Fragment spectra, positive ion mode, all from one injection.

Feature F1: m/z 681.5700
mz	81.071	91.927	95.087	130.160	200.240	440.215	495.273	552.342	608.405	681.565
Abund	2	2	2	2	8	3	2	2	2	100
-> Fragments with one fitting formula: 130.160 C8H20N+, 95.087 C7H11+, 81.071 C6H9+. RT = 6.8 min

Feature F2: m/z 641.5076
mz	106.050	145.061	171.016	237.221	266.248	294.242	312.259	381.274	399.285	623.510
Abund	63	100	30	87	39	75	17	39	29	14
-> Ion C36H69N2O7+, likely [M+H]+ of C36H68N2O7; structure open. Likely class: Carboxylic acids and derivatives. Estimated probability 0.96. RT = 6.8 min.
Peak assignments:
106.050 C3H8NO3+
145.061 C5H9N2O3+
171.016 C6H5NO5+•
237.221 C16H29O+
266.248 C17H32NO+
294.242 C18H32NO2+
312.259 C21H32N2+•
381.274 C21H37N2O4+
399.285 C21H39N2O5+
Candidates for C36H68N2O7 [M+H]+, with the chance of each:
CC(C)CCCCCCCCCCCC(=O)OC(CCCCCCCCCCC(C)C)CC(=O)NCC(=O)NC(CO)C(=O)O (0.10)
Topostin D (D640), CCCCCCCCCCCCCC(CC(=O)NCC(=O)NC(CO)C(=O)O)OC(=O)CCCCCCCCCCCC(C)C (0.08)
something else (0.82)

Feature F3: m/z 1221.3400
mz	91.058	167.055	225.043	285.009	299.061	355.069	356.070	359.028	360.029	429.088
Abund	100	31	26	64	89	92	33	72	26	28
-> Reads as siloxane background ion. Estimated probability 0.95. RT = 6.8 min

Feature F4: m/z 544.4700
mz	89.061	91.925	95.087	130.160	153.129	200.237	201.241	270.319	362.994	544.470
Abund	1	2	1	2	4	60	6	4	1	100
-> Candidate ion formulas, none certain: C35H62NO3+ (score 0.41, explains 54%). RT = 6.8 min

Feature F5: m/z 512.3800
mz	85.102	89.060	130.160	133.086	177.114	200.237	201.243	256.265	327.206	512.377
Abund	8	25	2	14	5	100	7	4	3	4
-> Fragments with one fitting formula: 89.060 C4H9O2+, 85.102 C6H13+. Commonly read as 89.060 (polyethylene glycol unit), though other structures fit. RT = 6.8 min

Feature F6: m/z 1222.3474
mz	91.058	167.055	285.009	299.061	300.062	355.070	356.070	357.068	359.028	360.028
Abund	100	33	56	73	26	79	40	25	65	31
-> Reads as siloxane background ion. Estimated probability 0.95. RT = 6.9 min

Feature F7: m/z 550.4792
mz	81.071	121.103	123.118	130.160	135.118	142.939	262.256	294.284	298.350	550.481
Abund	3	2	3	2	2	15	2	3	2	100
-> Fragments with one fitting formula: 130.160 C8H20N+, 123.118 C9H15+, 81.071 C6H9+. RT = 6.9 min

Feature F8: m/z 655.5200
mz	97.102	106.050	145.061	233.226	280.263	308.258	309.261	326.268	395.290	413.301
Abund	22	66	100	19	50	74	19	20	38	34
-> Ion C37H71N2O7+, likely [M+H]+ of C37H70N2O7; structure open. Estimated probability 0.97. RT = 6.9 min.
Peak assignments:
97.102 C7H13+
106.050 C3H8NO3+
145.061 C5H9N2O3+
233.226 C17H29+
280.263 C18H34NO+
308.258 C19H34NO2+
326.268 C19H36NO3+
395.290 C22H39N2O4+
413.301 C22H41N2O5+
Candidates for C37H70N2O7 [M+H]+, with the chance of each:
CC(C)CCCCCCCCCCCC(=O)OC(CCCCCCCCCCCC(C)C)CC(=O)NCC(=O)NC(CO)C(=O)O (0.30)
NAGlySer 15:0/17:0, CCCCCCCCCCCCCCC(=O)OC(CCCCCCCC)CCCCCCCC(=O)NCC(=O)NC(CO)C(=O)O (0.03)
something else (0.67)

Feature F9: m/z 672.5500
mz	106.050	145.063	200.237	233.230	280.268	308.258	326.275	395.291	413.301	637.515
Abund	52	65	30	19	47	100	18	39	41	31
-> Tentatively CC(C)CCCCCCCCCCCC(=O)OC(CCCCCCCCCCCC(C)C)CC(=O)NCC(=O)NC(CO)C(=O)O or a related isomer (C37H70N2O7, [M+NH4]+). Likely class: Carboxylic acids and derivatives. Estimated probability 0.52. RT = 6.9 min.
Peak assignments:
106.050 C3H8NO3+
145.063 C8H7N3+•
200.237 C13H30N+
308.258 C19H34NO2+
413.301 C22H41N2O5+
637.515 C37H69N2O6+
Candidates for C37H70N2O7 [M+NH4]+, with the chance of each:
CC(C)CCCCCCCCCCCC(=O)OC(CCCCCCCCCCCC(C)C)CC(=O)NCC(=O)NC(CO)C(=O)O (0.20)
something else (0.80)

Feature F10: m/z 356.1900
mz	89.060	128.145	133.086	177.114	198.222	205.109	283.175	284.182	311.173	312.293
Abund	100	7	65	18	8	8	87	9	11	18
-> Candidate ion formulas, none certain: C14H30NO9+ (score 0.38, explains 66%); C18H30NO4S+ (score 0.10, explains 71%). Fragments with one fitting formula: 128.145 C8H18N+, 89.060 C4H9O2+. Commonly read as 89.060 (polyethylene glycol unit), though other structures fit. RT = 7.0 min

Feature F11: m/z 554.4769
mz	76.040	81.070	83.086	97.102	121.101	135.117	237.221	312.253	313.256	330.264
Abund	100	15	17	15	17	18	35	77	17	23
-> Tentatively CC(C)CCCCCCCCCCCC(=O)OC(CCCCCCCCCCC(C)C)CC(=O)NCC(=O)O or a related isomer (C33H63NO5, [M+H]+). Likely class: Carboxylic acids and derivatives. Estimated probability 0.52. RT = 7.0 min.
Peak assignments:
76.040 C2H6NO2+
81.070 C6H9+
83.086 C6H11+
97.102 C7H13+
237.221 C16H29O+
312.253 C18H34NO3+
330.264 C18H36NO4+
Candidates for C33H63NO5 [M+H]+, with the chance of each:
Topostin B-553, CCCCCCCCCCCCCC(CC(=O)NCC(=O)O)OC(=O)CCCCCCCCCCCC(C)C (0.10)
CC(C)CCCCCCCCCCCC(=O)OC(CCCCCCCCCCC(C)C)CC(=O)NCC(=O)O (0.05)
something else (0.85)

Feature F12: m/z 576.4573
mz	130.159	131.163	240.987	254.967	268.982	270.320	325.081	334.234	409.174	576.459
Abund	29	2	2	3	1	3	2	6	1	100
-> Tentatively CC(C)CCCCCCCCCCCC(=O)OC(CCCCCCCCCCC(C)C)CC(=O)NCC(=O)O or a related isomer (C33H63NO5, [M+Na]+). Likely class: Carboxylic acids and derivatives. This ion alone may not settle the call. Estimated probability 0.52. RT = 7.0 min.
Peak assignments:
130.159 C8H20N+
334.234 C18H33NNaO3+
576.459 C33H63NNaO5+ precursor

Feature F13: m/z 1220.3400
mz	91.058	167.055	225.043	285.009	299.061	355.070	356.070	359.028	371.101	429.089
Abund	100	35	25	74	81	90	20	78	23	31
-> Reads as siloxane background ion. Estimated probability 0.95. RT = 7.1 min

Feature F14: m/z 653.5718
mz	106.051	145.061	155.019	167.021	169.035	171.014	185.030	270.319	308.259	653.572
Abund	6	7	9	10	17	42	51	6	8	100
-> No annotation. RT = 7.1 min

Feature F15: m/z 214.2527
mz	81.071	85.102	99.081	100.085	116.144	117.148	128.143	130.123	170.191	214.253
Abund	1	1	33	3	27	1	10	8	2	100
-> Ion formula C14H32N+; adduct and structure open. RT = 7.2 min

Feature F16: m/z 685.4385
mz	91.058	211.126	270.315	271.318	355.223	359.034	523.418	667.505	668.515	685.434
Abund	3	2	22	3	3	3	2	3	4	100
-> Reads as siloxane background ion. This scan alone may not settle the call. Estimated probability 0.93. RT = 7.6 min

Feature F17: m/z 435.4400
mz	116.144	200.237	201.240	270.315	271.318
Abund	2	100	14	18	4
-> Candidate ion formulas, none certain: C27H55N4+ (score 0.11, explains 73%). RT = 7.7 min

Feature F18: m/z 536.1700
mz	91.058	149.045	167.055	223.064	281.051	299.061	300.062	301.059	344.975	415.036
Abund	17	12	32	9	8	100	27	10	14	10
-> Reads as siloxane background ion. Estimated probability 0.95. RT = 7.8 min

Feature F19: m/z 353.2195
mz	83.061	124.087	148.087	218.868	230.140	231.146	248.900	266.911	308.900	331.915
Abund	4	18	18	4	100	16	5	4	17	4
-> Probably not a sample metabolite as such: magnesium adduct ion, MgC13H35N3O4S+. Estimated probability 0.71. RT = 7.9 min

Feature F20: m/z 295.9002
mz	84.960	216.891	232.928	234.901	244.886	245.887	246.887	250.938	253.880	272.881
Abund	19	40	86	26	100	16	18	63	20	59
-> Reads as inorganic or metal-containing ion. Estimated probability 0.80. RT = 7.9 min

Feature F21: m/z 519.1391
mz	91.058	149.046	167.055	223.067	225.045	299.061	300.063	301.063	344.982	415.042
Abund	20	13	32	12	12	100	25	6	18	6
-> Reads as siloxane background ion. Estimated probability 0.95. RT = 8.1 min

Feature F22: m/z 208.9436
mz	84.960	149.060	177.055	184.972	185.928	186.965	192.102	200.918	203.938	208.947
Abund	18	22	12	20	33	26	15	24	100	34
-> Reads as inorganic or metal-containing ion. Estimated probability 0.80. RT = 8.2 min

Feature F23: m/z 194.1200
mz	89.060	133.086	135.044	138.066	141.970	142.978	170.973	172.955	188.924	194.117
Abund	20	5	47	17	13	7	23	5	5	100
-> Ion formula C11H16NO2+; adduct and structure open. RT = 8.3 min

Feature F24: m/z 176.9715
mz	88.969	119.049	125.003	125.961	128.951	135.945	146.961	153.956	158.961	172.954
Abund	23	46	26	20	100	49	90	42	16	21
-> Reads as inorganic or metal-containing ion. Estimated probability 0.80. RT = 8.4 min

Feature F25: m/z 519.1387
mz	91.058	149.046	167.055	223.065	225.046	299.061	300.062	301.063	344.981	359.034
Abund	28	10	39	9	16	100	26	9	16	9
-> Reads as siloxane background ion. Estimated probability 0.95. RT = 8.4 min

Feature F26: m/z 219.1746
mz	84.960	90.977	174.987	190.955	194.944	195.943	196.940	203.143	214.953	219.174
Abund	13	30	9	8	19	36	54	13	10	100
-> Best ion formula, uncertain: C15H23O+. The call may need more than this one scan. Much of the strong signal is not assigned to this ion. RT = 8.5 min

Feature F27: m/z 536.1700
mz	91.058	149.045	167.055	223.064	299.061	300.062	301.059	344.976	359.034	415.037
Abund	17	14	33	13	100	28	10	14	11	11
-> Reads as siloxane background ion. Estimated probability 0.95. RT = 8.8 min

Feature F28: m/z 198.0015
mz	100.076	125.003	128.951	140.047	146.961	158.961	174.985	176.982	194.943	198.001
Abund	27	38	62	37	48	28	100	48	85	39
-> Probably not a sample metabolite as such: calcium adduct ion, CaC7H10O2S+. Estimated probability 0.71. RT = 9.0 min

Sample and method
Source given for the study: Homo sapiens
Acquired on: Q Exactive
Study design: Soil collected beneath the left hip of two human corpses in a forensic decomposition study was sampled at multiple time points after placement. The design follows soil metabolite changes over days of decomposition, including before and after rupture.
Preparation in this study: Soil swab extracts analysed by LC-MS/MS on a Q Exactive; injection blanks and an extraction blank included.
Health: post rupture
Treatment: corpse decomposition
Setting: pine forest
Material: soil beneath corpse left hip
Time: 10 days since placement
Data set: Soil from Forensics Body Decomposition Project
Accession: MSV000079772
